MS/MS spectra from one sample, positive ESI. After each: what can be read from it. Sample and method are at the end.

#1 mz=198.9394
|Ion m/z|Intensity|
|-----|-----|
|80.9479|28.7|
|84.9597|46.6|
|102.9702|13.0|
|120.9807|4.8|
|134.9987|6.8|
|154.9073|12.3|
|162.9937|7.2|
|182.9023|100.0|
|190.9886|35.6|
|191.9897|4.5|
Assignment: Likely inorganic or metal-containing ion. (p = 0.65). Eluted at 14 s.

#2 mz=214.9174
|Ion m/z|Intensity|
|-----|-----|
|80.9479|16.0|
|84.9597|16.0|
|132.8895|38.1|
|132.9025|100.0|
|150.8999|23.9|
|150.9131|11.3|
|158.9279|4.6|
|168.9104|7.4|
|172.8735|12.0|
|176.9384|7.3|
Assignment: Likely inorganic or metal-containing ion. (p = 0.80). Eluted at 14 s.

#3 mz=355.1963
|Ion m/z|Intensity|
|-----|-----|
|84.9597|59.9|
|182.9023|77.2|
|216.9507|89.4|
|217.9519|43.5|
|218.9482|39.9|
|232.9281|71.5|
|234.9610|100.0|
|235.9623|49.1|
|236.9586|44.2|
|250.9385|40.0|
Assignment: Ion formula probably C15H31O9+. This scan alone may not settle the call. Some main peaks are unassigned, so the spectrum may be mixed. Eluted at 13 s.

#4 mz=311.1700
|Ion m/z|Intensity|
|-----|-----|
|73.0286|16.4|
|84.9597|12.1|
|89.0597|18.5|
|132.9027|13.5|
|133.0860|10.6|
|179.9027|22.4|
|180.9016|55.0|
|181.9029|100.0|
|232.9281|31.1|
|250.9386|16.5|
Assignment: The ion is C13H27O8+. This scan alone may not settle the call. Some main peaks are unassigned, so the spectrum may be mixed. Eluted at 13 s.

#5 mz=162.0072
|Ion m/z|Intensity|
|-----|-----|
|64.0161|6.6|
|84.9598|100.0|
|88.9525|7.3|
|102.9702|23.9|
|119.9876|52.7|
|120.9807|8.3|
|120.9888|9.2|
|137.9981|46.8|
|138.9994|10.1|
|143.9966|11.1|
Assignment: Likely inorganic or metal-containing ion. (p = 0.80). Eluted at 16 s.

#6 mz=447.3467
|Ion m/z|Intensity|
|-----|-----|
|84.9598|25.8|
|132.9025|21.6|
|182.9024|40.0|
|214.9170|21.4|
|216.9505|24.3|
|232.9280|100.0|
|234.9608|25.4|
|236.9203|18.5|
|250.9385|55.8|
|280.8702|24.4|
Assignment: Ion formula probably C28H47O4+. Some main peaks are unassigned, so the spectrum may be mixed. Eluted at 13 s.

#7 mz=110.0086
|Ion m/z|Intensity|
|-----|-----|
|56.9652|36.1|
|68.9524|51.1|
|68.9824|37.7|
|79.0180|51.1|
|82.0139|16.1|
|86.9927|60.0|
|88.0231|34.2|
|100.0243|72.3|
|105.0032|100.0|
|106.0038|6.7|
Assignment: Reads as magnesium adduct ion (MgC3H4NO2+). (p = 0.88). Eluted at 15 s.

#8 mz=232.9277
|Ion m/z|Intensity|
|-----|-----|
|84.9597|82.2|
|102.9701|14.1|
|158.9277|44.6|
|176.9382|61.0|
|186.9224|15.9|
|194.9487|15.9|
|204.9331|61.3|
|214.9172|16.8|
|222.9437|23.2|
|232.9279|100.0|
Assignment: Likely inorganic or metal-containing ion. (p = 0.80). Eluted at 13 s.

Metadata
Source given for the study: environmental samples
Instrument: Q Exactive
Preparation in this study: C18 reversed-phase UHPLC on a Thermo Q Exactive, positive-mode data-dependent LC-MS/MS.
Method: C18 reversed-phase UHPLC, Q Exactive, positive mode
Data set: EMP 500 Metabolomics
Accession: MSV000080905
